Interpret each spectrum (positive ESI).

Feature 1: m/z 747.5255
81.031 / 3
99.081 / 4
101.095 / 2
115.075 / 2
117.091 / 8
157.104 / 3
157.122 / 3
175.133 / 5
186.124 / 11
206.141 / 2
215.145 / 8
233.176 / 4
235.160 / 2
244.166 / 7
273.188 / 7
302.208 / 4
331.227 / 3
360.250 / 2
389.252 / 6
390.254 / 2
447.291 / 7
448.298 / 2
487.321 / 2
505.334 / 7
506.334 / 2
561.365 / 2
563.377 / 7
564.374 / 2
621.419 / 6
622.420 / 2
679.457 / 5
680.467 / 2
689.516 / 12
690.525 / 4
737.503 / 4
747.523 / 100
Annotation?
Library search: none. No formula scored well. Low-mass fragments fit 157.122 C9H17O2+, 117.091 C6H13O2+, 99.081 C6H11O+. Observed at 8.1 min.

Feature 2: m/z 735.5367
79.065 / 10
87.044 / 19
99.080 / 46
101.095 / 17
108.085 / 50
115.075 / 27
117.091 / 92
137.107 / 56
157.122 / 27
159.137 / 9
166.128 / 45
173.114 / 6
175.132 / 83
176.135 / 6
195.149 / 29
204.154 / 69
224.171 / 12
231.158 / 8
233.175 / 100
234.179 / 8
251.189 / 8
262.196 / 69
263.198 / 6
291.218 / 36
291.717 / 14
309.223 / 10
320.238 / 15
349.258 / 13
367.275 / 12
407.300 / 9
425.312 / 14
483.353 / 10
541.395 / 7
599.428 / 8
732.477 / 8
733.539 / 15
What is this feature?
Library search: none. No formula scored well. Low-mass fragments fit 157.122 C9H17O2+, 137.107 C8H13N2+, 87.044 C4H7O2+. Observed at 8.1 min.

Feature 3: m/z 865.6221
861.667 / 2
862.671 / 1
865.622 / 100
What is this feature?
Tentative composition C44H90NaO14+. Another ion of the same compound would help confirm this. Observed at 8.1 min.

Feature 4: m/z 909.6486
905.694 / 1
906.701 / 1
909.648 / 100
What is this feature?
Tentative composition C46H94NaO15+. Another ion of the same compound would help confirm this. Observed at 8.2 min.

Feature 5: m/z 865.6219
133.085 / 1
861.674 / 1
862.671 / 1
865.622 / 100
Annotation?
Tentative composition C44H90NaO14+. Another ion of the same compound would help confirm this. Observed at 8.2 min.

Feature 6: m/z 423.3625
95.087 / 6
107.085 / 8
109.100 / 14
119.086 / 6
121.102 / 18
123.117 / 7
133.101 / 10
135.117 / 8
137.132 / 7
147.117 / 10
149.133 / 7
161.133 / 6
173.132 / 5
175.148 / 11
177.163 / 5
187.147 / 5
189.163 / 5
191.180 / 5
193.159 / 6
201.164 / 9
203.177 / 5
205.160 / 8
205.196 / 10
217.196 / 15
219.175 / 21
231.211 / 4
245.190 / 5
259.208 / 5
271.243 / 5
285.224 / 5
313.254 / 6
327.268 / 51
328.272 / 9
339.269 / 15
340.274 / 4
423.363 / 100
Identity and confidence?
Likely formula C30H46O ([M+H]+, ion C30H47O+). Estimated probability 0.84. Observed at 8.2 min.
Assigned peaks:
m/z 107.085 C8H11+
m/z 109.100 C8H13+
m/z 119.086 C9H11+
m/z 121.102 C9H13+
m/z 123.117 C9H15+
m/z 133.101 C10H13+
m/z 135.117 C10H15+
m/z 137.132 C10H17+
m/z 147.117 C11H15+
m/z 149.133 C11H17+
m/z 173.132 C13H17+
m/z 175.148 C13H19+
m/z 177.163 C13H21+
m/z 187.147 C14H19+
m/z 189.163 C14H21+
m/z 201.164 C15H21+
m/z 231.211 C17H27+
m/z 245.190 C17H25O+
m/z 271.243 C20H31+
m/z 327.268 C23H35O+ (C7H12 lost)
m/z 339.269 C24H35O+ (C6H12 lost)
m/z 423.363 C30H47O+ precursor

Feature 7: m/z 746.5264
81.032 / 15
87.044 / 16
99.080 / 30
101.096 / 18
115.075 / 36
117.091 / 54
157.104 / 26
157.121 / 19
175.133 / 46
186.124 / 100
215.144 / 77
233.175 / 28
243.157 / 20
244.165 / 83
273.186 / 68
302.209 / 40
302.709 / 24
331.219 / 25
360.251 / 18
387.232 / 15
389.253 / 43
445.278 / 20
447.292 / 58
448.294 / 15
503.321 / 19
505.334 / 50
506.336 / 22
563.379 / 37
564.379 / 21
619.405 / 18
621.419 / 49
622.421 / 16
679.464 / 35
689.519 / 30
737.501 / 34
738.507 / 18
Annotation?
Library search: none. No formula scored well. Low-mass fragments fit 117.091 C6H13O2+, 115.075 C6H11O2+, 101.096 C6H13O+, 99.080 C6H11O+, 87.044 C4H7O2+. Observed at 8.2 min.

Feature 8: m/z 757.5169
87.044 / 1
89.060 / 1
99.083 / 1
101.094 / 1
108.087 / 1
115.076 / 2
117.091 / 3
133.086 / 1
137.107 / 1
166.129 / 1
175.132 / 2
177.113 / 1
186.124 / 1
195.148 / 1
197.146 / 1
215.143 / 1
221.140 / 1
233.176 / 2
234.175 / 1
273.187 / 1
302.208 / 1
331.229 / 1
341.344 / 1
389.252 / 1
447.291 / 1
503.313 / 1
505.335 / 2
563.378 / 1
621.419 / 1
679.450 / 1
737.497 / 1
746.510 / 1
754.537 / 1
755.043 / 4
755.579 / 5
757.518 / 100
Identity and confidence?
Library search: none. No formula scored well. Low-mass fragments fit 137.107 C8H13N2+, 133.086 C6H13O3+, 117.091 C6H13O2+, 89.060 C4H9O2+, 87.044 C4H7O2+. Observed at 8.2 min.

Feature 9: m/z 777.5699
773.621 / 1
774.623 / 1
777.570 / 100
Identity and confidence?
Tentative composition C40H82NaO12+. Another ion of the same compound would help confirm this. Observed at 8.2 min.

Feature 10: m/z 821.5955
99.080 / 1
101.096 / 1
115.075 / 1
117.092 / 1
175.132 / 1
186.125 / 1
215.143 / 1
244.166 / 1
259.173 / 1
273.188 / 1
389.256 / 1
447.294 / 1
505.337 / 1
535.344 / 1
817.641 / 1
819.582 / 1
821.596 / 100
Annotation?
Tentative composition C42H86NaO13+. Another ion of the same compound would help confirm this. Estimated probability 0.80. Observed at 8.2 min.
Assigned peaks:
m/z 99.080 C6H11O+
m/z 101.096 C6H13O+
m/z 115.075 C6H11O2+
m/z 175.132 C9H19O3+
m/z 215.143 C15H19O+
m/z 535.344 C25H52NaO10+
m/z 821.596 C42H86NaO13+ precursor

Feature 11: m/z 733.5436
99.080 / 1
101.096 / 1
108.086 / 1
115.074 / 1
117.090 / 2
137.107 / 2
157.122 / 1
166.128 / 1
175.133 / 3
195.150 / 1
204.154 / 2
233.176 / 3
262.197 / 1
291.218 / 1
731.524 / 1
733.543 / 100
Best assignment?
Tentative composition C38H78NaO11+. Another ion of the same compound would help confirm this. Observed at 8.2 min.

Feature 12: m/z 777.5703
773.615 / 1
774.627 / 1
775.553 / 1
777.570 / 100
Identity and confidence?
Composition C40H82NaO12+; not identified further. Another ion of the same compound would help confirm this. Observed at 8.2 min.

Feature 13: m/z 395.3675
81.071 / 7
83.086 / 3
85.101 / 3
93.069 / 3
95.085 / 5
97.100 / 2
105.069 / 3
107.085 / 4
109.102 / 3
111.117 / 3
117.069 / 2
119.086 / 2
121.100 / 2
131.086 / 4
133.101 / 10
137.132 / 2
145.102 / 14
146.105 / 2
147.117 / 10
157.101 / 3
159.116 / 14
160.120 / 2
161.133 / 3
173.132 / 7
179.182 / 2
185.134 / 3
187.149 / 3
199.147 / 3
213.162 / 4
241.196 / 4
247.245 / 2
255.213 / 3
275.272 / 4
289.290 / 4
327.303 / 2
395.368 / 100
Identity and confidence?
Tentative composition C29H47+. Estimated probability 0.88. Observed at 8.2 min.
Assigned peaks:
m/z 81.071 C6H9+
m/z 83.086 C6H11+
m/z 85.101 C6H13+
m/z 95.085 C7H11+
m/z 105.069 C8H9+
m/z 107.085 C8H11+
m/z 111.117 C8H15+
m/z 117.069 C9H9+
m/z 119.086 C9H11+
m/z 131.086 C10H11+
m/z 133.101 C10H13+
m/z 137.132 C10H17+
m/z 145.102 C11H13+
m/z 147.117 C11H15+
m/z 157.101 C12H13+
m/z 159.116 C12H15+
m/z 161.133 C12H17+
m/z 173.132 C13H17+
m/z 199.147 C15H19+
m/z 275.272 C20H35+
m/z 327.303 C24H39+ (C5H8 lost)
m/z 395.368 C29H47+ precursor
Candidates, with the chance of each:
Ikshusterol, CCC(CCC(C)C1CCC2C3C(O)C=C4CC(O)CCC4(C)C3CCC12C)C(C)C as [M+H-2H2O]+ 19%
Stigmast-4-ene-3,6-diol, CCC(CCC(C)C1CCC2C3CC(O)C4=CC(O)CCC4(C)C3CCC12C)C(C)C as [M+H-2H2O]+ 4%
CCC(CCC(C)C1CCC2C3C=CC4=CC=CCC4(C)C3CCC12C)C(C)C as [M+H]+ 4%
none of these 73%

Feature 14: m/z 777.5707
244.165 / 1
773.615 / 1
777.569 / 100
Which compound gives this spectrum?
Tentative composition C40H82NaO12+. Another ion of the same compound would help confirm this. Observed at 8.2 min.

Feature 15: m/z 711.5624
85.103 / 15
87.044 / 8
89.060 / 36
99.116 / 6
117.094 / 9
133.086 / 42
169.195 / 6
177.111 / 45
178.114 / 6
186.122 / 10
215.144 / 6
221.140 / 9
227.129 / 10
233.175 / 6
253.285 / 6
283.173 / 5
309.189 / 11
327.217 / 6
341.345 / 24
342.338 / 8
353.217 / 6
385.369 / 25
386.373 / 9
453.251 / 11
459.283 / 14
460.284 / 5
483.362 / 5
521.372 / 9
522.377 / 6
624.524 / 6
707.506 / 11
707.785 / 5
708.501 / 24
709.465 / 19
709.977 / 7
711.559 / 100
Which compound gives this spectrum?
Likely formula C38H78O11 ([M+H]+, ion C38H79O11+). Observed at 8.2 min.

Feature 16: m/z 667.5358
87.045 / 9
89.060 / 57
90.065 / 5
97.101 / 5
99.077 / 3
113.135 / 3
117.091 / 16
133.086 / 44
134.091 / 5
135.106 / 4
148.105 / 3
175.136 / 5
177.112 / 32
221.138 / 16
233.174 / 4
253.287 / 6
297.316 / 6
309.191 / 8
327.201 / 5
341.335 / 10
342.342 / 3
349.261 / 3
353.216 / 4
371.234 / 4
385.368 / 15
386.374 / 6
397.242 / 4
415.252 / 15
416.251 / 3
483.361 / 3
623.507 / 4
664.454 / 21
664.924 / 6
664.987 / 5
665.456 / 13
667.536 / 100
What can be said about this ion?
Likely formula C36H74O10 ([M+H]+, ion C36H75O10+). Estimated probability 0.79. Observed at 8.2 min.
Assigned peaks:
m/z 97.101 C7H13+
m/z 117.091 C6H13O2+
m/z 233.174 C12H25O4+
m/z 297.316 C20H41O+
m/z 309.191 C14H29O7+
m/z 327.201 C14H31O8+
m/z 353.216 C16H33O8+
m/z 385.368 C24H49O3+
m/z 397.242 C18H37O9+
m/z 415.252 C18H39O10+
m/z 623.507 C34H71O9+ (C2H4O lost)
m/z 667.536 C36H75O10+ precursor
Candidates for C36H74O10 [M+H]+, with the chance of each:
CCCCCCCCCCCCCCCCCCOCCOCCOCCOCCOCCOCCOCCOCCOCCO 40%
none of these 60%
